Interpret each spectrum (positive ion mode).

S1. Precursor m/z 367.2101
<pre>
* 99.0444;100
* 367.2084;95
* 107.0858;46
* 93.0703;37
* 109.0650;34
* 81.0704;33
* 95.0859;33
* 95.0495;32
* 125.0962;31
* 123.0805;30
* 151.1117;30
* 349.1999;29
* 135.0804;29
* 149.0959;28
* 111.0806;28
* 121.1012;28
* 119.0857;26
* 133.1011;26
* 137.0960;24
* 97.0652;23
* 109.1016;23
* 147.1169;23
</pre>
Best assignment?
Precursor loses H2O to 349.1999. Tentative formulas, best first: C20H31O6+ (score 0.84, explains 100%). If C20H31O6+: fragment formulas: 349.1999 C20H29O5+, 151.1117 C10H15O+, 147.1169 C11H15+, 137.0960 C9H13O+, 119.0857 C9H11+, 111.0806 C7H11O+, 109.1016 C8H13+, 109.0650 C7H9O+, 107.0858 C8H11+, 99.0444 C5H7O2+, 97.0652 C6H9O+, 95.0859 C7H11+, 95.0495 C6H7O+, 93.0703 C7H9+, 81.0704 C6H9+. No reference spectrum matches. RT 242 s.

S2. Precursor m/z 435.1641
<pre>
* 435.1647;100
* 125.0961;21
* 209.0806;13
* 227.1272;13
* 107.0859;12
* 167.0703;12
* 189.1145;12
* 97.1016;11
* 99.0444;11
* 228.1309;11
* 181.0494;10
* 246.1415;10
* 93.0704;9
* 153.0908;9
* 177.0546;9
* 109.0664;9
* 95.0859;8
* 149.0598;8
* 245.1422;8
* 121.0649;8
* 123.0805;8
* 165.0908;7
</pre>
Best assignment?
Best ion formula, uncertain: C22H27O9+. This ion alone may not settle the call. RT 237 s.
Peak formulas, by exact mass: m/z 435.1647 C22H27O9+ precursor; m/z 246.1415 C19H18+•; m/z 227.1272 C12H19O4+; m/z 209.0806 C11H13O4+; m/z 181.0494 C9H9O4+; m/z 177.0546 C10H9O3+; m/z 167.0703 C9H11O3+; m/z 165.0908 C10H13O2+; m/z 149.0598 C9H9O2+; m/z 121.0649 C8H9O+; m/z 107.0859 C8H11+; m/z 99.0444 C5H7O2+; m/z 97.1016 C7H13+; m/z 95.0859 C7H11+; m/z 93.0704 C7H9+

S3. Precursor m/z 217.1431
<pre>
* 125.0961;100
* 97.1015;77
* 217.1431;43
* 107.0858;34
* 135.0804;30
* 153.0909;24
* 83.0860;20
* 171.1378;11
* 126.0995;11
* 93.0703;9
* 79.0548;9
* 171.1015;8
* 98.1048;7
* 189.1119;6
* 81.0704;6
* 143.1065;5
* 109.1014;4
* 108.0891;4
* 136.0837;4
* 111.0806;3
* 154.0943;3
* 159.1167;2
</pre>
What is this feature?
[M+H]+ of C11H20O4; best candidate, uncertain: azelaic acid monoethyl ester, CCOC(=O)CCCCCCCC(=O)O. RT 241 s.
Peak formulas, by exact mass: m/z 217.1431 C11H21O4+ precursor; m/z 189.1119 C9H17O4+ (C2H4 lost); m/z 171.1378 C10H19O2+ (CH2O2 lost); m/z 171.1015 C9H15O3+ (C2H6O lost); m/z 143.1065 C8H15O2+ (C3H6O2 lost); m/z 109.1014 C8H13+; m/z 107.0858 C8H11+; m/z 97.1015 C7H13+; m/z 93.0703 C7H9+; m/z 83.0860 C6H11+; m/z 81.0704 C6H9+; m/z 79.0548 C6H7+
Possible structures for C11H20O4 [M+H]+ (probability): azelaic acid monoethyl ester, CCOC(=O)CCCCCCCC(=O)O, p=0.55; Undecanedioic acid, O=C(O)CCCCCCCCCC(=O)O, p=0.03; none of these, p=0.42

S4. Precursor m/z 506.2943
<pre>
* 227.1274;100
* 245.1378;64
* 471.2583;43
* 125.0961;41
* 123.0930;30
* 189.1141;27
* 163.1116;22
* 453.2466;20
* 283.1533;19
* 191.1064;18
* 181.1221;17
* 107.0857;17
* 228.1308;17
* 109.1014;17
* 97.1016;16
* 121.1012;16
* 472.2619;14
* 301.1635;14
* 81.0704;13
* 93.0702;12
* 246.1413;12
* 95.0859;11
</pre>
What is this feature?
Best ion formula, uncertain: C24H44NO10+. RT 245 s.
Peak formulas, by exact mass: m/z 471.2583 C24H39O9+ (H2O + NH3 lost); m/z 301.1635 C15H25O6+; m/z 283.1533 C15H23O5+; m/z 245.1378 C12H21O5+; m/z 227.1274 C12H19O4+; m/z 191.1064 C12H15O2+; m/z 189.1141 C12H15NO+•; m/z 181.1221 C11H17O2+; m/z 163.1116 C11H15O+; m/z 109.1014 C8H13+; m/z 107.0857 C8H11+; m/z 97.1016 C7H13+; m/z 95.0859 C7H11+; m/z 93.0702 C7H9+; m/z 81.0704 C6H9+

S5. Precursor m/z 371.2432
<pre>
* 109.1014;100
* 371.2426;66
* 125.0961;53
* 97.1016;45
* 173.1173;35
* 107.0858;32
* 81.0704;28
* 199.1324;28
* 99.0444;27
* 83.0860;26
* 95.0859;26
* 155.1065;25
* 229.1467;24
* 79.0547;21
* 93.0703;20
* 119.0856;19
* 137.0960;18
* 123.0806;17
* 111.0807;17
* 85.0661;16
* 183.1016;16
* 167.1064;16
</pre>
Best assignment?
Best ion formula, uncertain: C20H35O6+. A better scan would help confirm this. RT 245 s.
Peak formulas, by exact mass: m/z 371.2426 C20H35O6+ precursor; m/z 199.1324 C11H19O3+; m/z 183.1016 C10H15O3+; m/z 173.1173 C9H17O3+; m/z 167.1064 C10H15O2+; m/z 155.1065 C9H15O2+; m/z 137.0960 C9H13O+; m/z 119.0856 C9H11+; m/z 111.0807 C7H11O+; m/z 109.1014 C8H13+; m/z 107.0858 C8H11+; m/z 99.0444 C5H7O2+; m/z 97.1016 C7H13+; m/z 95.0859 C7H11+; m/z 93.0703 C7H9+; m/z 83.0860 C6H11+; m/z 81.0704 C6H9+; m/z 79.0547 C6H7+

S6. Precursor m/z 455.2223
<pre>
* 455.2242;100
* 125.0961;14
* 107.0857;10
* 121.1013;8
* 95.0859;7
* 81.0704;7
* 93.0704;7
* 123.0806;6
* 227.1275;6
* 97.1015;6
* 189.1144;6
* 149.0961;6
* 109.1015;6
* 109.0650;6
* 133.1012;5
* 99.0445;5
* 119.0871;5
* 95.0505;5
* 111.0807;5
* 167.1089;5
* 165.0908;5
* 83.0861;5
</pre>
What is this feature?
Best ion formula, uncertain: C21H36NaO9+. RT 246 s.
Peak formulas, by exact mass: m/z 455.2242 C21H36NaO9+ precursor; m/z 227.1275 C12H19O4+; m/z 165.0908 C10H13O2+; m/z 111.0807 C7H11O+; m/z 109.1015 C8H13+; m/z 109.0650 C7H9O+; m/z 107.0857 C8H11+; m/z 99.0445 C5H7O2+; m/z 97.1015 C7H13+; m/z 95.0859 C7H11+; m/z 93.0704 C7H9+; m/z 83.0861 C6H11+; m/z 81.0704 C6H9+

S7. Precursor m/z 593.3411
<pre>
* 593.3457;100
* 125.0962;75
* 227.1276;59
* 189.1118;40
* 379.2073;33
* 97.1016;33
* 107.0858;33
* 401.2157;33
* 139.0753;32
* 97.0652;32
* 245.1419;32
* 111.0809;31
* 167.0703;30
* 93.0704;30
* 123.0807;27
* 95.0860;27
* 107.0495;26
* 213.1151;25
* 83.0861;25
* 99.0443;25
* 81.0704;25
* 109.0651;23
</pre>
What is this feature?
By mass alone: 111.0809 C7H11O+, 109.0651 C7H9O+, 107.0858 C8H11+, 107.0495 C7H7O+, 99.0443 C5H7O2+, 97.1016 C7H13+, 97.0652 C6H9O+, 95.0860 C7H11+, 93.0704 C7H9+, 83.0861 C6H11+, 81.0704 C6H9+. No formula scored well. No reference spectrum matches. RT 250 s.

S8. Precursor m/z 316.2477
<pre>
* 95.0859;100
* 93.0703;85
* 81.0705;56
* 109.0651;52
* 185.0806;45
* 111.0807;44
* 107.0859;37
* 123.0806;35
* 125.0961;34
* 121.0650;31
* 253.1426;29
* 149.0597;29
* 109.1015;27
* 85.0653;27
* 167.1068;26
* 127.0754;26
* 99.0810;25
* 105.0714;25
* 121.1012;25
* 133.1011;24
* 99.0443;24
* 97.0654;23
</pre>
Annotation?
Likely formula C17H30O4 ([M+NH4]+, ion C17H34NO4+). RT 240 s.
Peak formulas, by exact mass: m/z 167.1068 C10H15O2+; m/z 149.0597 C9H9O2+; m/z 127.0754 C7H11O2+; m/z 121.0650 C8H9O+; m/z 111.0807 C7H11O+; m/z 109.1015 C8H13+; m/z 109.0651 C7H9O+; m/z 107.0859 C8H11+; m/z 99.0810 C6H11O+; m/z 99.0443 C5H7O2+; m/z 97.0654 C6H9O+; m/z 95.0859 C7H11+; m/z 93.0703 C7H9+; m/z 85.0653 C5H9O+; m/z 81.0705 C6H9+

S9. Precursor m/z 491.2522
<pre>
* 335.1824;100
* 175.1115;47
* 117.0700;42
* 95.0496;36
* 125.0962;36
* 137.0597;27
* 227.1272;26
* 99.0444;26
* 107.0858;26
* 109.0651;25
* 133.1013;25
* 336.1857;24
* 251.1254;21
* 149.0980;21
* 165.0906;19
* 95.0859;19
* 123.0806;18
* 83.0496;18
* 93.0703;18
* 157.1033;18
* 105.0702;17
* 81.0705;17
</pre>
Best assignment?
By mass alone: 117.0700 C9H9+, 109.0651 C7H9O+, 107.0858 C8H11+, 105.0702 C8H9+, 99.0444 C5H7O2+, 95.0859 C7H11+, 95.0496 C6H7O+, 93.0703 C7H9+, 83.0496 C5H7O+, 81.0705 C6H9+. No formula scored well. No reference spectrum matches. RT 237 s.

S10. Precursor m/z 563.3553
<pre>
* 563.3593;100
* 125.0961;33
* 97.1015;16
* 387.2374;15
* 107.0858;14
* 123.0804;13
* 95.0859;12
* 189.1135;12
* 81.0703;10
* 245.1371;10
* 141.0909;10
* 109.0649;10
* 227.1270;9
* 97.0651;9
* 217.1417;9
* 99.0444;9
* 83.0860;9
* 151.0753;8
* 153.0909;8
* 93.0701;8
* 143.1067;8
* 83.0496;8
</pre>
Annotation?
By mass alone: 143.1067 C8H15O2+, 141.0909 C8H13O2+, 109.0649 C7H9O+, 107.0858 C8H11+, 99.0444 C5H7O2+, 97.1015 C7H13+, 97.0651 C6H9O+, 95.0859 C7H11+, 93.0701 C7H9+, 83.0860 C6H11+, 83.0496 C5H7O+, 81.0703 C6H9+. No formula scored well. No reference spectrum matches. RT 248 s.

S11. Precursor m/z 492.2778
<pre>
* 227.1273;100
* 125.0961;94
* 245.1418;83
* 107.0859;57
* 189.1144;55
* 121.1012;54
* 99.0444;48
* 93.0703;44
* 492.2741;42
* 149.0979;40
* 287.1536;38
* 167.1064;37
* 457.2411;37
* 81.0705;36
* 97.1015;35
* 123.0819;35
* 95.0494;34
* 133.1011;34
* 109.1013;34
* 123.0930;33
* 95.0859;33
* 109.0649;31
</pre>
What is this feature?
Precursor loses H2O + NH3 to 457.2411. By mass alone: 109.1013 C8H13+, 109.0649 C7H9O+, 107.0859 C8H11+, 99.0444 C5H7O2+, 97.1015 C7H13+, 95.0859 C7H11+, 95.0494 C6H7O+, 93.0703 C7H9+, 81.0705 C6H9+. No formula scored well. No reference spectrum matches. RT 248 s.

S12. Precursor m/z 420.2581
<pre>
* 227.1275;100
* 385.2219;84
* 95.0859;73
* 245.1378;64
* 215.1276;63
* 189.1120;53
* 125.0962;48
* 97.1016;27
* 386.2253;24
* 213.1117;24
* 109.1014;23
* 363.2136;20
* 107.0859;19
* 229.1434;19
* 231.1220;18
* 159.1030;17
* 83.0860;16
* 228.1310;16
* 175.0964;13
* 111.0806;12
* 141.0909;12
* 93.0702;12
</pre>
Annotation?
Best ion formula, uncertain: C20H38NO8+. RT 242 s.
Peak formulas, by exact mass: m/z 385.2219 C20H33O7+ (H2O + NH3 lost); m/z 245.1378 C12H21O5+; m/z 231.1220 C11H19O5+; m/z 229.1434 C12H21O4+; m/z 227.1275 C12H19O4+; m/z 215.1276 C11H19O4+; m/z 213.1117 C11H17O4+; m/z 189.1120 C9H17O4+; m/z 175.0964 C8H15O4+; m/z 141.0909 C8H13O2+; m/z 111.0806 C7H11O+; m/z 109.1014 C8H13+; m/z 107.0859 C8H11+; m/z 97.1016 C7H13+; m/z 95.0859 C7H11+; m/z 93.0702 C7H9+; m/z 83.0860 C6H11+

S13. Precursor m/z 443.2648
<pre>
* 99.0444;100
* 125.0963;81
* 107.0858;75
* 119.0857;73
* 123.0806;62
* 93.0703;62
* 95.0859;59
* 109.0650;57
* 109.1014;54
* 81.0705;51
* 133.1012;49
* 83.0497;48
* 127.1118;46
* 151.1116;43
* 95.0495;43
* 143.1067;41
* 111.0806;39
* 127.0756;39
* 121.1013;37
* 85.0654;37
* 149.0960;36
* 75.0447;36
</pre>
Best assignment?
Best ion formula, uncertain: C23H39O8+. A better scan would help confirm this. RT 243 s.
Peak formulas, by exact mass: m/z 151.1116 C10H15O+; m/z 143.1067 C8H15O2+; m/z 127.1118 C8H15O+; m/z 127.0756 C7H11O2+; m/z 119.0857 C9H11+; m/z 111.0806 C7H11O+; m/z 109.1014 C8H13+; m/z 109.0650 C7H9O+; m/z 107.0858 C8H11+; m/z 99.0444 C5H7O2+; m/z 95.0859 C7H11+; m/z 95.0495 C6H7O+; m/z 93.0703 C7H9+; m/z 85.0654 C5H9O+; m/z 83.0497 C5H7O+; m/z 81.0705 C6H9+; m/z 75.0447 C3H7O2+

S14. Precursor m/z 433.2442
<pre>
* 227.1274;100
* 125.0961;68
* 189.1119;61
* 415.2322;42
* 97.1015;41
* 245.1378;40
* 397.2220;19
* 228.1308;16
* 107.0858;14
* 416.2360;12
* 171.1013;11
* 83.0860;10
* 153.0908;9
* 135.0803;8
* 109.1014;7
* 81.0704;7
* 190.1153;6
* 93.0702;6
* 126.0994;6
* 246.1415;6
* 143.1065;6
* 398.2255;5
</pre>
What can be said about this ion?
Likely magnesium adduct ion: MgC18H39N3O5S+. RT 245 s.

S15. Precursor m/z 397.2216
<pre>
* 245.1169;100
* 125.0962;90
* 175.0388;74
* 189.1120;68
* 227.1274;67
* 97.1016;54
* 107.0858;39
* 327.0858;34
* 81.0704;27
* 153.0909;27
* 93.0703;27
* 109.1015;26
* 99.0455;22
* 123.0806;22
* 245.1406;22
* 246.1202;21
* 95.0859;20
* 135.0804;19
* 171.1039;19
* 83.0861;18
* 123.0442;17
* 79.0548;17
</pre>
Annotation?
By mass alone: 123.0442 C7H7O2+, 109.1015 C8H13+, 107.0858 C8H11+, 97.1016 C7H13+, 95.0859 C7H11+, 93.0703 C7H9+, 83.0861 C6H11+, 81.0704 C6H9+, 79.0548 C6H7+. No formula scored well. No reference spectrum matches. RT 241 s.

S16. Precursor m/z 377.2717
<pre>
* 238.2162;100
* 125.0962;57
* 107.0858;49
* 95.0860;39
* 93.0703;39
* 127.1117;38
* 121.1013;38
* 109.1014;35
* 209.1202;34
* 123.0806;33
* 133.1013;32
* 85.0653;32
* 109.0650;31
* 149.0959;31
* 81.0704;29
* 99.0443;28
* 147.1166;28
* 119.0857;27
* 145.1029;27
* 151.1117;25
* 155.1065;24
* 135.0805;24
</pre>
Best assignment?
By mass alone: 151.1117 C10H15O+, 147.1166 C11H15+, 127.1117 C8H15O+, 119.0857 C9H11+, 109.1014 C8H13+, 109.0650 C7H9O+, 107.0858 C8H11+, 99.0443 C5H7O2+, 95.0860 C7H11+, 93.0703 C7H9+, 85.0653 C5H9O+, 81.0704 C6H9+. No formula scored well. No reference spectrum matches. RT 246 s.

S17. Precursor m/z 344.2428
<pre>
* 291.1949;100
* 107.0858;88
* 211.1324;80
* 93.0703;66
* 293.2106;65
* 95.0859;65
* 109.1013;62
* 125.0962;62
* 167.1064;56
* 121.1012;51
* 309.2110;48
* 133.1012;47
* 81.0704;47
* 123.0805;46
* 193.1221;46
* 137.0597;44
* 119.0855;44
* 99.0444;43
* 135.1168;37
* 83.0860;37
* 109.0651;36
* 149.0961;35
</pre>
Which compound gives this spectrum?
Best ion formula, uncertain: C18H34NO5+. RT 249 s.
Peak formulas, by exact mass: m/z 291.1949 C18H27O3+ (2 H2O + NH3 lost); m/z 211.1324 C12H19O3+; m/z 167.1064 C10H15O2+; m/z 137.0597 C8H9O2+; m/z 135.1168 C10H15+; m/z 119.0855 C9H11+; m/z 109.1013 C8H13+; m/z 109.0651 C7H9O+; m/z 107.0858 C8H11+; m/z 99.0444 C5H7O2+; m/z 95.0859 C7H11+; m/z 93.0703 C7H9+; m/z 83.0860 C6H11+; m/z 81.0704 C6H9+

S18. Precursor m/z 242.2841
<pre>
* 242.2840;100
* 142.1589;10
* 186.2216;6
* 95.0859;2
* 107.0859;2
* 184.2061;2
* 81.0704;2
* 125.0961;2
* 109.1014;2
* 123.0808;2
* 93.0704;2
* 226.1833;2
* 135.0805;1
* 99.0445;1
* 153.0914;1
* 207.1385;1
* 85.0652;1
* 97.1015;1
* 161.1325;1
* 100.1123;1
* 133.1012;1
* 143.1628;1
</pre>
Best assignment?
[M]+ of C16H36N; best candidate, uncertain: Tetrabutylammonium, CCCC[N+](CCCC)(CCCC)CCCC. RT 239 s.

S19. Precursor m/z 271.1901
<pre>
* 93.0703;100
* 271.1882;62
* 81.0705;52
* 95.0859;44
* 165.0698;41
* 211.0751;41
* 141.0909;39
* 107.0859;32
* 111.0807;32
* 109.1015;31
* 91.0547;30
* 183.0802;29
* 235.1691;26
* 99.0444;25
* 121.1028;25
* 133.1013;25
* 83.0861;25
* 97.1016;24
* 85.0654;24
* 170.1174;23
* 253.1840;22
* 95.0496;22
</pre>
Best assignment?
Precursor loses 2 H2O to 235.1691. By mass alone: 141.0909 C8H13O2+, 111.0807 C7H11O+, 109.1015 C8H13+, 107.0859 C8H11+, 99.0444 C5H7O2+, 97.1016 C7H13+, 95.0859 C7H11+, 95.0496 C6H7O+, 93.0703 C7H9+, 85.0654 C5H9O+, 83.0861 C6H11+, 81.0705 C6H9+. No formula scored well. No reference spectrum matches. RT 241 s.

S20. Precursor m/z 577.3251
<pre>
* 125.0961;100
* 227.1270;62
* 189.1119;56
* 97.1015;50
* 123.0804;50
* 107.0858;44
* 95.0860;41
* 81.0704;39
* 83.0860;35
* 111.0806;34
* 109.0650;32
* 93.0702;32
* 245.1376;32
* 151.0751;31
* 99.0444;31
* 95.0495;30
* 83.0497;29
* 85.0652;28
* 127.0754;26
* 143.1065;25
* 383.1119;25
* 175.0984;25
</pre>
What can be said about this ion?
By mass alone: 127.0754 C7H11O2+, 111.0806 C7H11O+, 109.0650 C7H9O+, 107.0858 C8H11+, 99.0444 C5H7O2+, 97.1015 C7H13+, 95.0860 C7H11+, 95.0495 C6H7O+, 93.0702 C7H9+, 85.0652 C5H9O+, 83.0860 C6H11+, 83.0497 C5H7O+, 81.0704 C6H9+. No formula scored well. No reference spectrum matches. RT 248 s.

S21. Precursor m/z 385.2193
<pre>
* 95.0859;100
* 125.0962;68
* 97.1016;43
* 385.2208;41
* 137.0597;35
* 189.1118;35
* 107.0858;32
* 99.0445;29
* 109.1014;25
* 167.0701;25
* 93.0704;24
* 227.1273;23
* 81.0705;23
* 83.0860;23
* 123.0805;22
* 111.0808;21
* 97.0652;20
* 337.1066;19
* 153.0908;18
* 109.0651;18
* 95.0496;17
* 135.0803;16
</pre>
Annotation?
Best ion formula, uncertain: C18H34NaO7+. This ion alone may not settle the call. RT 238 s.
Peak formulas, by exact mass: m/z 385.2208 C18H34NaO7+ precursor; m/z 227.1273 C12H19O4+; m/z 189.1118 C9H17O4+; m/z 167.0701 C9H11O3+; m/z 137.0597 C8H9O2+; m/z 111.0808 C7H11O+; m/z 109.1014 C8H13+; m/z 109.0651 C7H9O+; m/z 107.0858 C8H11+; m/z 99.0445 C5H7O2+; m/z 97.1016 C7H13+; m/z 97.0652 C6H9O+; m/z 95.0859 C7H11+; m/z 95.0496 C6H7O+; m/z 93.0704 C7H9+; m/z 83.0860 C6H11+; m/z 81.0705 C6H9+

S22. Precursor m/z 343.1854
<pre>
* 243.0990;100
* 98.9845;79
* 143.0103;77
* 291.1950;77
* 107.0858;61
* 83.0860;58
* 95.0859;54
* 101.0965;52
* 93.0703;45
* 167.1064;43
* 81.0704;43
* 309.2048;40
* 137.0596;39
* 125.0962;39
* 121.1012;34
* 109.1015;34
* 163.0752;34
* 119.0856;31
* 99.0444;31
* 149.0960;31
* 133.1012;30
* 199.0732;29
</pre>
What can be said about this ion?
By mass alone: 119.0856 C9H11+, 109.1015 C8H13+, 107.0858 C8H11+, 101.0965 C6H13O+, 99.0444 C5H7O2+, 95.0859 C7H11+, 93.0703 C7H9+, 83.0860 C6H11+, 81.0704 C6H9+. No formula scored well. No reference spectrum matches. RT 247 s.

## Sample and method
Listed for the study as a whole: Homo sapiens, environmental samples
Acquired on: Orbitrap (Q-Exactive)
Preparation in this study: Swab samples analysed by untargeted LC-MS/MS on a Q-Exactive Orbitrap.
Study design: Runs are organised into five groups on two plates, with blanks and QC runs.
Material: swab
